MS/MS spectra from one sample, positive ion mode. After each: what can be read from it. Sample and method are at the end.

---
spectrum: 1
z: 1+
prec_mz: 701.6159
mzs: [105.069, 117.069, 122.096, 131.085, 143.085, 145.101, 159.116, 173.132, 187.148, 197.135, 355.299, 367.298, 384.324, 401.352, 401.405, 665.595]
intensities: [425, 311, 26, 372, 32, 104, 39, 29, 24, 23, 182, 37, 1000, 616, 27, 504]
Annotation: Losses from the precursor: 2 H2O to 665.595. Fragment formulas: 665.595 C44H77N2O2+, 401.352 C26H45N2O+, 384.324 C26H42NO+, 131.085 C10H11+, 117.069 C9H9+, 105.069 C8H9+. Tentatively CCCCCCC(O)CCCCCCCCCCC(=O)NCc1cccc(CNC(=O)CCCCCCCCCCC(O)CCCCCC)c1 or a related isomer (C44H80N2O4, [M+H]+). Observed at 12.1 min.
Ranked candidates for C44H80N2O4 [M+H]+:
CCCCCCC(O)CCCCCCCCCCC(=O)NCc1cccc(CNC(=O)CCCCCCCCCCC(O)CCCCCC)c1 53%
something else 47%

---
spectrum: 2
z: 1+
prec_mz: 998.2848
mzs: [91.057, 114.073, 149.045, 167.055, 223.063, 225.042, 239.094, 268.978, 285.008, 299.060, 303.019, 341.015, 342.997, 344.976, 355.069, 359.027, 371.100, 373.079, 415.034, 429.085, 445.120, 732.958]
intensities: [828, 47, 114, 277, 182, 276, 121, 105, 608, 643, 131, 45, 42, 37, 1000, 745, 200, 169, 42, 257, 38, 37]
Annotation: Reads as siloxane background ion. Observed at 12.3 min.

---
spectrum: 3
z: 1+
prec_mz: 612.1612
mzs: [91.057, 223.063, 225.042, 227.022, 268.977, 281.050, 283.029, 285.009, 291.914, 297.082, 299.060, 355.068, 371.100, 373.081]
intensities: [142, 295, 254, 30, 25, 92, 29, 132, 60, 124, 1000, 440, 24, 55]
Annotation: Reads as siloxane background ion. Observed at 12.4 min.

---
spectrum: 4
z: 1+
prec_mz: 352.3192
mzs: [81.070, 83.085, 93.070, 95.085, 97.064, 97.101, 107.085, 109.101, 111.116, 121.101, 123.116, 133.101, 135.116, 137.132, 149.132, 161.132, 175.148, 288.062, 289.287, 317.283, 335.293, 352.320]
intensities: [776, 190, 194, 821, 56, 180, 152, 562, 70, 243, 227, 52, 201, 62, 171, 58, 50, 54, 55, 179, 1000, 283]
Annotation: Losses from the precursor: NH3 to 335.293, H2O + NH3 to 317.283. Fragment formulas: 335.293 C22H39O2+, 95.085 C7H11+, 81.070 C6H9+. Ion C22H42NO2+, likely [M+NH4]+ of C22H38O2; structure open. Observed at 12.5 min.

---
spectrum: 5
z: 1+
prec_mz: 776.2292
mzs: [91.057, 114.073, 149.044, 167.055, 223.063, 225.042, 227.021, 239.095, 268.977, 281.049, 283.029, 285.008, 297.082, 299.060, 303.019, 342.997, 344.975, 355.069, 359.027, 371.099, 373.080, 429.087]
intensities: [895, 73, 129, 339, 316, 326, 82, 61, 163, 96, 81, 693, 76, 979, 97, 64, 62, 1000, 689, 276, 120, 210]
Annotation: Reads as siloxane background ion. Observed at 12.6 min.

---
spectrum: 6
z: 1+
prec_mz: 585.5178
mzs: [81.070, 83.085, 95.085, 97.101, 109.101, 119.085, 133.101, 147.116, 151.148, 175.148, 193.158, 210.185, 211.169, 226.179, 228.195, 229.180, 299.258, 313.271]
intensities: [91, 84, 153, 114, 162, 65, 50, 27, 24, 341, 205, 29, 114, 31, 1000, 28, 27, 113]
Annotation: Candidate ion formulas, none certain: C34H69N2O5+ (95% of fragment height). Under C34H69N2O5+: main product ions: 228.195 C13H26NO2+, 193.158 C13H21O+, 175.148 C13H19+, 109.101 C8H13+, 97.101 C7H13+, 95.085 C7H11+. Observed at 12.7 min.

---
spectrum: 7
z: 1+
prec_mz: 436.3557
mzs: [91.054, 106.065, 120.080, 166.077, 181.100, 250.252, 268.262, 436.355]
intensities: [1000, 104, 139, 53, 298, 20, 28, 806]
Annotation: Assigned ions: 181.100 C14H13+, 120.080 C8H10N+, 91.054 C7H7+. Tentatively N,N-dibenzylhexadecanamide, CCCCCCCCCCCCCCCC(=O)N(Cc1ccccc1)Cc1ccccc1 or a related isomer (C30H45NO, [M+H]+). Observed at 12.9 min.
Ranked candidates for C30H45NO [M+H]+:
N,N-dibenzylhexadecanamide, CCCCCCCCCCCCCCCC(=O)N(Cc1ccccc1)Cc1ccccc1 68%
something else 32%

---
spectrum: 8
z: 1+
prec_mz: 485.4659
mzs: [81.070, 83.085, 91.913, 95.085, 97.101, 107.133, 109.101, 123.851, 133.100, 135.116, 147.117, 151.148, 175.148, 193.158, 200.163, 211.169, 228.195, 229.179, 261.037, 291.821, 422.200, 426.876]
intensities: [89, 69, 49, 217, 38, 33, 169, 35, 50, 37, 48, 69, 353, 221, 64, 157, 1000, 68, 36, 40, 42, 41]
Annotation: Low-mass fragments fit 109.101 C8H13+, 95.085 C7H11+, 81.070 C6H9+. Candidate ion formulas, none certain: C29H61N2O3+ (81% of fragment height). Observed at 12.9 min.

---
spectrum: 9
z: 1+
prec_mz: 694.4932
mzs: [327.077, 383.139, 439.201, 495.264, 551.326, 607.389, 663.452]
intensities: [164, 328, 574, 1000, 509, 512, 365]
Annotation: Losses from the precursor: CH5N to 663.452. Candidate ion formulas, none certain: C43H69NO4P+ (93% of fragment height). Observed at 13.0 min.

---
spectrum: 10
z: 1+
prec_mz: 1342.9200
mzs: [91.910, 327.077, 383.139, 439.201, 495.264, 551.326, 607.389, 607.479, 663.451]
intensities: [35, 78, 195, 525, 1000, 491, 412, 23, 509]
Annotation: [2M+NH4]+ of C42H63O4P, probably Tris(2,4-di-tert-butylphenyl)phosphate, CC(C)(C)c1ccc(OP(=O)(Oc2ccc(C(C)(C)C)cc2C(C)(C)C)Oc2ccc(C(C)(C)C)cc2C(C)(C)C)c(C(C)(C)C)c1. This ion alone may not settle the call. Observed at 13.0 min.

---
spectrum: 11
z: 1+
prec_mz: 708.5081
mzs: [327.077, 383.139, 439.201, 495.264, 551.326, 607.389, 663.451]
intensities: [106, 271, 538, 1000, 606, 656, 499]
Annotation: Losses from the precursor: C2H7N to 663.451. Candidate ion formulas, none certain: C44H71NO4P+ (100% of fragment height). Observed at 13.1 min.

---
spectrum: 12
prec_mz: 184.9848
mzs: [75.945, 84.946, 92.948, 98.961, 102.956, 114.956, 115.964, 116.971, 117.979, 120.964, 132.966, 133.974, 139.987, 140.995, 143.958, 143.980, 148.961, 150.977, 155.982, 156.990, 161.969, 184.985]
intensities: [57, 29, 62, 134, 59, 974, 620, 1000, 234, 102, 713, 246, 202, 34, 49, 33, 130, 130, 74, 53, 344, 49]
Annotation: Reads as inorganic or metal-containing ion. Observed at 13.1 min.

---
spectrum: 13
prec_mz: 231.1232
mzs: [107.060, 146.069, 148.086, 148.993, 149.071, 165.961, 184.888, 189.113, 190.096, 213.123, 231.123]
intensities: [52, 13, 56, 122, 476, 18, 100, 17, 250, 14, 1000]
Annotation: Best ion formula, uncertain: C12H15N4O+. The call may need more than this one scan. Observed at 13.1 min.

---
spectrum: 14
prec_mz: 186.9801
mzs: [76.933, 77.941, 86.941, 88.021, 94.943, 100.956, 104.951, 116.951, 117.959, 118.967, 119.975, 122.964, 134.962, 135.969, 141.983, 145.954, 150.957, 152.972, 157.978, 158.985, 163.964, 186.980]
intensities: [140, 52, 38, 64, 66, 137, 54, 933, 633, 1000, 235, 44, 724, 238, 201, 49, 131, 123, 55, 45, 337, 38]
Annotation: Reads as inorganic or metal-containing ion. Observed at 13.1 min.

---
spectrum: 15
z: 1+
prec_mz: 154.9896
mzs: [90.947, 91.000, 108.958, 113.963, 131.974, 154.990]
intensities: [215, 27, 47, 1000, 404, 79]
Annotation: Reads as inorganic or metal-containing ion. Observed at 13.1 min.

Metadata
Source given for the study: environmental samples
MS platform: Q Exactive
This injection: setting: Amazon rain-forest soil; method: C18 reverse phase, positive mode, Q Exactive; extract: solid phase extraction (PPL), methanol; material: soil dissolved organic matter
Title: Soil DOM
Accession: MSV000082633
